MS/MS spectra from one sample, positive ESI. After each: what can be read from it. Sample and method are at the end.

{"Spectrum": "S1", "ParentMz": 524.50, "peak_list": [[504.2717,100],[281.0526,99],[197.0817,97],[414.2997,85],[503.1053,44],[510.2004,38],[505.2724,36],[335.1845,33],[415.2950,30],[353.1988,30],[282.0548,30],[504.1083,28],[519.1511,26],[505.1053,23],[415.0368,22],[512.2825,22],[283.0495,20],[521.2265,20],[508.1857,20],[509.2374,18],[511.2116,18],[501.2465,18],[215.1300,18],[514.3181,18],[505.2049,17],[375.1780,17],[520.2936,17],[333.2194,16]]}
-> Reads as siloxane background ion. This scan alone may not settle the call. Retention time: 665 s.

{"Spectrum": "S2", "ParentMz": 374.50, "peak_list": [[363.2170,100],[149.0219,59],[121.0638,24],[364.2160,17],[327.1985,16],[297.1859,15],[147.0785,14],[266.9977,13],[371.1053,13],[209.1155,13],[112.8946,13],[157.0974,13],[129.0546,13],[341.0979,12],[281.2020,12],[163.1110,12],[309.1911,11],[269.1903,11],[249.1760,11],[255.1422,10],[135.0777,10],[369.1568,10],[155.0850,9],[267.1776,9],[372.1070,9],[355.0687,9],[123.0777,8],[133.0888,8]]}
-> Reads as siloxane background ion. This scan alone may not settle the call. Retention time: 668 s.

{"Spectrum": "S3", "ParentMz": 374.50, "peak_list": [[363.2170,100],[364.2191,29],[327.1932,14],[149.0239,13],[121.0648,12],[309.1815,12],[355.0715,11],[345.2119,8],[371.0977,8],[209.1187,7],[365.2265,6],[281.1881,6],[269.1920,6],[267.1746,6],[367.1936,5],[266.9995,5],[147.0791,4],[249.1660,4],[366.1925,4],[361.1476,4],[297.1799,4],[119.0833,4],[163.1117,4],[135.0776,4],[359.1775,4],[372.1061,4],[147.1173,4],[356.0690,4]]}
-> Reads as siloxane background ion. This scan alone may not settle the call. Retention time: 665 s.

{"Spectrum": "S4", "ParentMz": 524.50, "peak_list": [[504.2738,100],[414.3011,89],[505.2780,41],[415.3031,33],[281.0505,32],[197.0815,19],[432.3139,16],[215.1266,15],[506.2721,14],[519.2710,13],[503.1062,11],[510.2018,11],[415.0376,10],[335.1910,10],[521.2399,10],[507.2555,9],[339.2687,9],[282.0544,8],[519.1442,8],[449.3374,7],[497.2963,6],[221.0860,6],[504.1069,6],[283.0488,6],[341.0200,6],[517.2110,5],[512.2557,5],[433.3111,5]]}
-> Reads as siloxane background ion. This scan alone may not settle the call. Retention time: 668 s.

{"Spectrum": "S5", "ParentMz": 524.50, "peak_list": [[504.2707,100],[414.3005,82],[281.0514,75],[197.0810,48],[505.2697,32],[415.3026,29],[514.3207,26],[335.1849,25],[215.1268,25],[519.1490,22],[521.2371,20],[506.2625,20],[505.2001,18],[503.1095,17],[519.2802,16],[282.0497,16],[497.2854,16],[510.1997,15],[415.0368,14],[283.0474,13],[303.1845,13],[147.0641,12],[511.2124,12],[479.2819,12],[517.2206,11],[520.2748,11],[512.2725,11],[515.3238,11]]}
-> Reads as siloxane background ion. This scan alone may not settle the call. Retention time: 667 s.

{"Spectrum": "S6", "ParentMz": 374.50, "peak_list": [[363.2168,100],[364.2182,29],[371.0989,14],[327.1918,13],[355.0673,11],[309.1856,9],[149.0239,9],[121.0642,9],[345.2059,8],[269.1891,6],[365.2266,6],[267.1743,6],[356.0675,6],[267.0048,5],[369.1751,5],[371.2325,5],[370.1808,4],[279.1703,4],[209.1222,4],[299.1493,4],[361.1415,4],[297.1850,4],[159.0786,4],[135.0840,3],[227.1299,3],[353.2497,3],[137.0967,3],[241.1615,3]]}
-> Reads as siloxane background ion. This scan alone may not settle the call. Retention time: 663 s.

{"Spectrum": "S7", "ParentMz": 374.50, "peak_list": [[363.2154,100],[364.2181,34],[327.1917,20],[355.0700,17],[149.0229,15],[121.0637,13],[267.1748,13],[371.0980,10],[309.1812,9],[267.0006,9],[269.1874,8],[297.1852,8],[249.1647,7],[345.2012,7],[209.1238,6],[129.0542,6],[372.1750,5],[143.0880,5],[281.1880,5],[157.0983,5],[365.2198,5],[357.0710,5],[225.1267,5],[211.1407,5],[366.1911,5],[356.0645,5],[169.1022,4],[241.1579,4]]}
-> Reads as siloxane background ion. This scan alone may not settle the call. Retention time: 665 s.

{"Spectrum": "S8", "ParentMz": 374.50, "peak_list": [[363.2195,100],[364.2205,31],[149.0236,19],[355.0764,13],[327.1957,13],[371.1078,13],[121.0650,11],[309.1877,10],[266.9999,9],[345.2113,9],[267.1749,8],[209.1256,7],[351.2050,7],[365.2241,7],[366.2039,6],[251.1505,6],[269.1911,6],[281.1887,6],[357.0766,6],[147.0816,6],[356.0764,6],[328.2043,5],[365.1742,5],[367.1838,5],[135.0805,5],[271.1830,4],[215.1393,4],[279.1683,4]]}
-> Reads as siloxane background ion. This scan alone may not settle the call. Retention time: 667 s.

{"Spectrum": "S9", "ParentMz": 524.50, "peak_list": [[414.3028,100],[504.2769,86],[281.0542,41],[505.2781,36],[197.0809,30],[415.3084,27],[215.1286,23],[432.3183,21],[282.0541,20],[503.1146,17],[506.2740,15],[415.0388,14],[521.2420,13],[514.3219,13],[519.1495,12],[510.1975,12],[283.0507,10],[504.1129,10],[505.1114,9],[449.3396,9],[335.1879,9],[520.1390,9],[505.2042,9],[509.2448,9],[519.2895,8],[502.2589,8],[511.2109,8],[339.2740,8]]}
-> Reads as siloxane background ion. This scan alone may not settle the call. Retention time: 668 s.

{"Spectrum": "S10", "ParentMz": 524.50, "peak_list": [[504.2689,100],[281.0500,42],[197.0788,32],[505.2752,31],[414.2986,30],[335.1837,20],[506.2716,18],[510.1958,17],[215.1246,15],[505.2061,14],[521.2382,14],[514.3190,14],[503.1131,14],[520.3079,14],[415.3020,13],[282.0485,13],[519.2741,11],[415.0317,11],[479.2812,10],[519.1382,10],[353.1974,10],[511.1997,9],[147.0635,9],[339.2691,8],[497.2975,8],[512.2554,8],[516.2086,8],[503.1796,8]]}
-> Reads as siloxane background ion. This scan alone may not settle the call. Retention time: 666 s.

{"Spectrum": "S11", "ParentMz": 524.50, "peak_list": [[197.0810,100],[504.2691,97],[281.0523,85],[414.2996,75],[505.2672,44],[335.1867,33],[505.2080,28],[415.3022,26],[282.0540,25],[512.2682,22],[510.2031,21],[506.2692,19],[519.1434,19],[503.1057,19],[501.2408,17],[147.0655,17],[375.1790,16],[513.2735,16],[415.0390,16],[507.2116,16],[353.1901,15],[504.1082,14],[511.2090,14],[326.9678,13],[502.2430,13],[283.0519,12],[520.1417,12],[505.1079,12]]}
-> Reads as siloxane background ion. This scan alone may not settle the call. Retention time: 663 s.

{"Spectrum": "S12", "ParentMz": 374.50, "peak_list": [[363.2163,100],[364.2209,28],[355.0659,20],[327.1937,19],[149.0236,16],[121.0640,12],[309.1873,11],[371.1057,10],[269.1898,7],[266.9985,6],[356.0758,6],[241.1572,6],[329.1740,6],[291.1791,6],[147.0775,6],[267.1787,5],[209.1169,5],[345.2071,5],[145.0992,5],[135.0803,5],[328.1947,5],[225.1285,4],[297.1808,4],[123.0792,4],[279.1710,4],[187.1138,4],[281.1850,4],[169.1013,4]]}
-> Reads as siloxane background ion. This scan alone may not settle the call. Retention time: 666 s.

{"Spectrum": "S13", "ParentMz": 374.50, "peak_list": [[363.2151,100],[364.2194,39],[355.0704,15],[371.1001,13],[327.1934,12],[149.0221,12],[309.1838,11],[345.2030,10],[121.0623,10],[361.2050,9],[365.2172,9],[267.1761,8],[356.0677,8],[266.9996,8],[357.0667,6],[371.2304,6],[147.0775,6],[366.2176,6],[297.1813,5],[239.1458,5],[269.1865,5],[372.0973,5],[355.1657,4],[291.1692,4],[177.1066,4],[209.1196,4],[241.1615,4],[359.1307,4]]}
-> Reads as siloxane background ion. This scan alone may not settle the call. Retention time: 667 s.

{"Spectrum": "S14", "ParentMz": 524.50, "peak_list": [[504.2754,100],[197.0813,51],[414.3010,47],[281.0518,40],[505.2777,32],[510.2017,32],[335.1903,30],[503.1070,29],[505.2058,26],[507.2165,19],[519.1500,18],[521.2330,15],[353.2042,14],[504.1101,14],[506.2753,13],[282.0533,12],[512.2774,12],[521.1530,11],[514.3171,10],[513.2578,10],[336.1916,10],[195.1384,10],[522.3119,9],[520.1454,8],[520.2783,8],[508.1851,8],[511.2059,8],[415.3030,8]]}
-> Reads as siloxane background ion. This scan alone may not settle the call. Retention time: 664 s.

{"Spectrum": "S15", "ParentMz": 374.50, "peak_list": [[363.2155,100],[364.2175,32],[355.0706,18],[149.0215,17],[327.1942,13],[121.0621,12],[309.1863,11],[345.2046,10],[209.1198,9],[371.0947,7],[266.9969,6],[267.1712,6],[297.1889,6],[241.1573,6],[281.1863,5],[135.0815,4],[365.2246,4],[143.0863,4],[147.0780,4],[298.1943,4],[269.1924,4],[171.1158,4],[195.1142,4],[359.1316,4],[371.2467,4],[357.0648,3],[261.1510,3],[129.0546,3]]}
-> Reads as siloxane background ion. This scan alone may not settle the call. Retention time: 664 s.

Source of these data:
Organism: Homo sapiens
Mass spectrometer: TripleTOF 5600+
Material: serum
Clinical group: NASH with hepatocellular carcinoma
Method: SWATH positive mode
Title: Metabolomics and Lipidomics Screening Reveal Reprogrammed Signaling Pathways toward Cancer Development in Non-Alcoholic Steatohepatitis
Tags: NASH, HCC, Cancer, Metabolomics
MassIVE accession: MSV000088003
